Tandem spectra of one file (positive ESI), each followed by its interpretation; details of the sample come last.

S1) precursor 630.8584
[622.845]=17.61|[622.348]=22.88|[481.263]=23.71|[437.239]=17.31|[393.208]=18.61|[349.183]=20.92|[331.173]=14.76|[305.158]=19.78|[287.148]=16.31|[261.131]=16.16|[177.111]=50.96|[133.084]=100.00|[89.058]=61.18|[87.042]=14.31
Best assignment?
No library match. No confident formula. Fragments with one fitting formula: 89.058 C4H9O2+, 87.042 C4H7O2+. It comes off at 239 s.

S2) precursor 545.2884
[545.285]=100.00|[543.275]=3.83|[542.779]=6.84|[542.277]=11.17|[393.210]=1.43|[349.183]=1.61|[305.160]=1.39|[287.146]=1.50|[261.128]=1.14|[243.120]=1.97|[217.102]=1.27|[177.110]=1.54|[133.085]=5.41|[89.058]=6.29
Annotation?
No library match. No confident formula. Fragments with one fitting formula: 89.058 C4H9O2+. It comes off at 230 s.

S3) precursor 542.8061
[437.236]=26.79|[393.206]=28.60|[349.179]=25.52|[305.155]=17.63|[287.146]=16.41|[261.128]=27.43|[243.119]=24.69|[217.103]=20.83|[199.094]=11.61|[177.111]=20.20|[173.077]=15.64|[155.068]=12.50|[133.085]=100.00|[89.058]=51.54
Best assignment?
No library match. No confident formula. Fragments with one fitting formula: 89.058 C4H9O2+. It comes off at 231 s.

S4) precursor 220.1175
[220.118]=8.80 <precursor>|[186.076]=1.41|[185.079]=3.38|[162.076]=3.96|[160.061]=3.70|[149.063]=5.36|[148.060]=100.00 <C6H6N5+ loss of C4H8O>|[136.060]=10.35 <C5H6N5+ loss of C5H8O>|[121.050]=10.34 <C5H5N4+ loss of C5H9NO>|[120.036]=2.62|[119.034]=40.48 <C5H3N4+ loss of C5H11NO>|[94.039]=2.69
What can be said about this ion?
Tentatively Zeatin, CC(=CCNc1nc[nH]c2ncnc1-2)CO (C10H13N5O, [M+H]+). Class: Imidazopyrimidines. Confidence 0.58. It comes off at 36 s.
Candidates for C10H13N5O [M+H]+, with the chance of each: Zeatin, CC(=CCNc1nc[nH]c2ncnc1-2)CO: 58%; 3-ethyl-1-(7H-purin-6-yl)azetidin-3-ol, CCC1(O)CN(c2ncnc3nc[nH]c23)C1: 9%; something else: 33%

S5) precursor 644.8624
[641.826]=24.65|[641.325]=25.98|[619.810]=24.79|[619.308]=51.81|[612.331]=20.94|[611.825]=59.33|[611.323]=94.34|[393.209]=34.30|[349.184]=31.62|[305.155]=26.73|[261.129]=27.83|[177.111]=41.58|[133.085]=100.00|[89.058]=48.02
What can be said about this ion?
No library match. No confident formula. Fragments with one fitting formula: 89.058 C4H9O2+. It comes off at 238 s.

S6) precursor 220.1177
[220.117]=10.75 <precursor>|[185.081]=1.52|[162.075]=3.52|[160.061]=2.29|[149.063]=4.09|[148.060]=100.00 <C6H6N5+ loss of C4H8O>|[136.060]=11.10 <C5H6N5+ loss of C5H8O>|[135.064]=1.52|[121.049]=7.50 <C5H5N4+ loss of C5H9NO>|[120.037]=2.49|[119.033]=33.45 <C5H3N4+ loss of C5H11NO>|[94.040]=2.31|[92.023]=2.37
What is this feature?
Tentatively Zeatin, CC(=CCNc1nc[nH]c2ncnc1-2)CO (C10H13N5O, [M+H]+). Confidence 0.58. It comes off at 33 s.
Candidates for C10H13N5O [M+H]+, with the chance of each: Zeatin, CC(=CCNc1nc[nH]c2ncnc1-2)CO: 58%; 3-ethyl-1-(7H-purin-6-yl)azetidin-3-ol, CCC1(O)CN(c2ncnc3nc[nH]c23)C1: 9%; something else: 33%

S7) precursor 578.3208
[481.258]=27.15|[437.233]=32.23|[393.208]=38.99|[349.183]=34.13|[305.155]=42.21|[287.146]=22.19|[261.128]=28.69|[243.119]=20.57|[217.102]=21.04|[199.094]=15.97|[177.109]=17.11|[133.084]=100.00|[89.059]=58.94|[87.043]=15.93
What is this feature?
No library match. No confident formula. Fragments with one fitting formula: 89.059 C4H9O2+, 87.043 C4H7O2+. It comes off at 235 s.

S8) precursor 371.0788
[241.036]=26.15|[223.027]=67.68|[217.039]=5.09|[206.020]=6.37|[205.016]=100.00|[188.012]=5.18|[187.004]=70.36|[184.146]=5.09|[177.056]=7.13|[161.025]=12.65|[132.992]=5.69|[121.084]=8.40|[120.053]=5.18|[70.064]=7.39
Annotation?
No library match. Ranked ion formulas (unconfirmed): C17H15N4O4S+, score 0.12. Fragments with one fitting formula: 121.084 C5H13O3+, 70.064 C4H8N+. It comes off at 212 s.

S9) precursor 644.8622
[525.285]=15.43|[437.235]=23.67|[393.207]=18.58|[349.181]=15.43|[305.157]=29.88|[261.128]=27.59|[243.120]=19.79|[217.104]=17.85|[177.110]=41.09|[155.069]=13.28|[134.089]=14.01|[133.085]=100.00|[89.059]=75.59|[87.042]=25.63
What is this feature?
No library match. No confident formula. Fragments with one fitting formula: 89.059 C4H9O2+, 87.042 C4H7O2+. It comes off at 240 s.

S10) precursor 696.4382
[354.121]=20.35|[319.142]=22.80 <C25H19+>|[177.110]=29.47 <C8H17O4+>|[173.132]=24.56 <C13H17+>|[133.084]=100.00 <C6H13O3+>|[86.094]=25.98
What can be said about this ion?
Ion formula probably C30H66NO16+. A better scan would help confirm this. Confidence 0.86. It comes off at 225 s.

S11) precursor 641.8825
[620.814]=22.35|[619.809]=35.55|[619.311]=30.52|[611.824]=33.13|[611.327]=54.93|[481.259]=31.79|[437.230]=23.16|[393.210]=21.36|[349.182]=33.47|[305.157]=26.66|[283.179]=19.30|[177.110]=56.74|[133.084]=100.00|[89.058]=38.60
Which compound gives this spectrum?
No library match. No confident formula. Fragments with one fitting formula: 89.058 C4H9O2+. It comes off at 239 s.

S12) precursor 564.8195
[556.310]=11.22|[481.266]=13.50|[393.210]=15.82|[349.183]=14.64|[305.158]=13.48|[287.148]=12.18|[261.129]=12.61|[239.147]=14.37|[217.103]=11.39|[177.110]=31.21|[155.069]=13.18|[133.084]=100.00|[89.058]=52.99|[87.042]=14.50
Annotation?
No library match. No confident formula. Fragments with one fitting formula: 89.058 C4H9O2+, 87.042 C4H7O2+. It comes off at 234 s.

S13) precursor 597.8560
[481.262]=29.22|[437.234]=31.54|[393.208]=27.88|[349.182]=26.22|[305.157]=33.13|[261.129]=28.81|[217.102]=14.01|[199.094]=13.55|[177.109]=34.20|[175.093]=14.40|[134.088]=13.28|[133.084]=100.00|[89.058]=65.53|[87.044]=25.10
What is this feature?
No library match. No confident formula. Fragments with one fitting formula: 89.058 C4H9O2+, 87.044 C4H7O2+. It comes off at 238 s.

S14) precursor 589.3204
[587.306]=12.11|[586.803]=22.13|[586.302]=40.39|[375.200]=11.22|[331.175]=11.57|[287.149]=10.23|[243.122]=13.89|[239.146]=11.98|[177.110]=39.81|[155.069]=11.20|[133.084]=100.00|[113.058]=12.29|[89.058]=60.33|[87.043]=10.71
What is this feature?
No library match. No confident formula. Fragments with one fitting formula: 89.058 C4H9O2+, 87.043 C4H7O2+. It comes off at 236 s.

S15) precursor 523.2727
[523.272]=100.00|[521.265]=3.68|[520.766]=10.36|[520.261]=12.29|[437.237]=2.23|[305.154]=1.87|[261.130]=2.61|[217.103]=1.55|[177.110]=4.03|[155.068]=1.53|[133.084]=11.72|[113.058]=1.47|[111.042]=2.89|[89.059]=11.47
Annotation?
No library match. No confident formula. Fragments with one fitting formula: 89.059 C4H9O2+. It comes off at 229 s.

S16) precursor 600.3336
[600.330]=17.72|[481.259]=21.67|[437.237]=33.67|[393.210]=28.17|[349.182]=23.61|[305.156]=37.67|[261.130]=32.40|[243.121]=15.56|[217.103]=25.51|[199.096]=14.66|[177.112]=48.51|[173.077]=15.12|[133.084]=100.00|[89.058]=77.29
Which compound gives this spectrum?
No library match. Ranked ion formulas (unconfirmed): C30H50NO11+, score 0.25. Fragments with one fitting formula: 89.058 C4H9O2+. It comes off at 237 s.

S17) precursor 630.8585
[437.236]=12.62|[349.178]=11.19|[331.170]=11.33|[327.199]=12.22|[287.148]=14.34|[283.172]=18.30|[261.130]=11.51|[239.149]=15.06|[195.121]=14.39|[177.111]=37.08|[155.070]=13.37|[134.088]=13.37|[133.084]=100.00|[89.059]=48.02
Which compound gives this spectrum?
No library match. No confident formula. Fragments with one fitting formula: 89.059 C4H9O2+. It comes off at 237 s.

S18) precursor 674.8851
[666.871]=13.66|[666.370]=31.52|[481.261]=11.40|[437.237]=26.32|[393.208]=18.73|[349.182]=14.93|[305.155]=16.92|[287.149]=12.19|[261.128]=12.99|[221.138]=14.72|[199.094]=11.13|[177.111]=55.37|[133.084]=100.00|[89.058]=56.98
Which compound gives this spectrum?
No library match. No confident formula. Fragments with one fitting formula: 89.058 C4H9O2+. It comes off at 240 s.

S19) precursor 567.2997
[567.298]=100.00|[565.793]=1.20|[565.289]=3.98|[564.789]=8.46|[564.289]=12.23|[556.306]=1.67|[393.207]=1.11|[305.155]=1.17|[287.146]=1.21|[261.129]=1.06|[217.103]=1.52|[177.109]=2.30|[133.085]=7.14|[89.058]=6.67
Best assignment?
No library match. No confident formula. Fragments with one fitting formula: 89.058 C4H9O2+. It comes off at 232 s.

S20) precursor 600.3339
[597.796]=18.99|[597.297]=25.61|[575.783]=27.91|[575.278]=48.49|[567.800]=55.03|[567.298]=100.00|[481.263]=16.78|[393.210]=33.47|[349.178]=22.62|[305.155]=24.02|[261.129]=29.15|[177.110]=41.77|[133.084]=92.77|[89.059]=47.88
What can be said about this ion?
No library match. No confident formula. Fragments with one fitting formula: 89.059 C4H9O2+. It comes off at 234 s.

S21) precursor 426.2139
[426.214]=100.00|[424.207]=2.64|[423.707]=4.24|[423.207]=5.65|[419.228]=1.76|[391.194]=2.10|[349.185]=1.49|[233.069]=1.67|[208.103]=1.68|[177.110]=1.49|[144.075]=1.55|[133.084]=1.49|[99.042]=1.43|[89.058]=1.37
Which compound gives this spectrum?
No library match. No confident formula. Fragments with one fitting formula: 89.058 C4H9O2+. It comes off at 229 s.

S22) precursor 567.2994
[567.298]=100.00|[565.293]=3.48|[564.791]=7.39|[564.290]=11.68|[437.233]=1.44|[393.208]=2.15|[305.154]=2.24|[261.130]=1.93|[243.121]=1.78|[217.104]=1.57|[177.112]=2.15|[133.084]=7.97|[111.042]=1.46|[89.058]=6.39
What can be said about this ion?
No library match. No confident formula. Fragments with one fitting formula: 89.058 C4H9O2+. It comes off at 234 s.

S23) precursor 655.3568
[655.352]=100.00|[653.854]=2.64|[653.345]=5.52|[652.844]=6.09|[652.343]=13.99|[437.233]=3.06|[375.200]=2.75|[305.156]=2.85|[287.147]=3.38|[243.121]=2.54 <C12H19O5+>|[177.110]=9.65 <C8H17O4+>|[155.067]=2.48|[133.084]=19.89 <C6H13O3+>|[89.059]=13.70 <C4H9O2+>
Annotation?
Ion formula probably C28H56NaO15+. A better scan would help confirm this. Confidence 0.68. It comes off at 239 s.
Candidates for C28H56O15 [M+Na]+, with the chance of each: COC(=O)CCOCCOCCOCCOCCOCCOCCOCCOCCOCCOCCOCCOCCO: 28%; something else: 72%

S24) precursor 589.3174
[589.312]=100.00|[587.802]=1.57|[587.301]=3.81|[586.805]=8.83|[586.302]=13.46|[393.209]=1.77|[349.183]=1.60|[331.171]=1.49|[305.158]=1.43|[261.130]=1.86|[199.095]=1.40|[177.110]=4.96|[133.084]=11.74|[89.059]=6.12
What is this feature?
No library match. No confident formula. Fragments with one fitting formula: 89.059 C4H9O2+. It comes off at 234 s.

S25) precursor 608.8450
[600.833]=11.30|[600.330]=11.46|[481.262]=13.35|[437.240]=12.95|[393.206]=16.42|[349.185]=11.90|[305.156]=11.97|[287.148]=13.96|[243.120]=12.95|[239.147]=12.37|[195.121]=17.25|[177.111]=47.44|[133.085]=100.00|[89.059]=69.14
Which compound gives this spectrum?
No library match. No confident formula. Fragments with one fitting formula: 89.059 C4H9O2+. It comes off at 238 s.

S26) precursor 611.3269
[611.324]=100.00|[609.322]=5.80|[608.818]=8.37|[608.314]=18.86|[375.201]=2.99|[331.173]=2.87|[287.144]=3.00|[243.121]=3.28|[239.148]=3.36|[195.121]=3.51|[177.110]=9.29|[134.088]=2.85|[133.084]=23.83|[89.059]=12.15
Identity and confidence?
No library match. No confident formula. Fragments with one fitting formula: 89.059 C4H9O2+. It comes off at 235 s.

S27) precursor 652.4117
[635.387]=19.53|[369.061]=7.79|[329.168]=8.47 <C20H25O4+>|[177.110]=42.36 <C8H17O4+>|[133.084]=100.00 <C6H13O3+>|[107.048]=7.79 <C7H7O+>|[89.058]=74.02 <C4H9O2+>|[87.042]=21.31 <C4H7O2+>
Which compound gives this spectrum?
[M+NH4]+ of C28H58O15; probably HO-PEG14-OH, OCCOCCOCCOCCOCCOCCOCCOCCOCCOCCOCCOCCOCCOCCO or a near isomer. Class: Organooxygen compounds. Confidence 0.79. It comes off at 221 s.
Candidates for C28H58O15 [M+NH4]+, with the chance of each: HO-PEG14-OH, OCCOCCOCCOCCOCCOCCOCCOCCOCCOCCOCCOCCOCCOCCO: 42%; something else: 58%

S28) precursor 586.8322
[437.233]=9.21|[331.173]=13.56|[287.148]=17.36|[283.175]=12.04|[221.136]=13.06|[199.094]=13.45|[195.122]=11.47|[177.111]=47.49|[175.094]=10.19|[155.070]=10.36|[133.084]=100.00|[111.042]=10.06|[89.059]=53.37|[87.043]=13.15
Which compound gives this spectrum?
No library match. No confident formula. Fragments with one fitting formula: 89.059 C4H9O2+, 87.043 C4H7O2+. It comes off at 237 s.

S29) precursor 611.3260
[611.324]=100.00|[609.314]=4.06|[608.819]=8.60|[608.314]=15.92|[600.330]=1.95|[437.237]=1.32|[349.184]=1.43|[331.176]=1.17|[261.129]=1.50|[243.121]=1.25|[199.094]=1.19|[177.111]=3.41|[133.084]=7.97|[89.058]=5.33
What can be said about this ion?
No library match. No confident formula. Fragments with one fitting formula: 89.058 C4H9O2+. It comes off at 236 s.

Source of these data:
Organism: Homo sapiens
Mass spectrometer: maXis
Preparation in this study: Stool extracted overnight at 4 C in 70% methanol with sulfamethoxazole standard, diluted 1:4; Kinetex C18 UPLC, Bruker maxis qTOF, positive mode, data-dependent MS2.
Clinical group: ulcerative colitis
Material: feces
Dataset: IBD 200 Human Fecal and Serum Samples 020520
Repository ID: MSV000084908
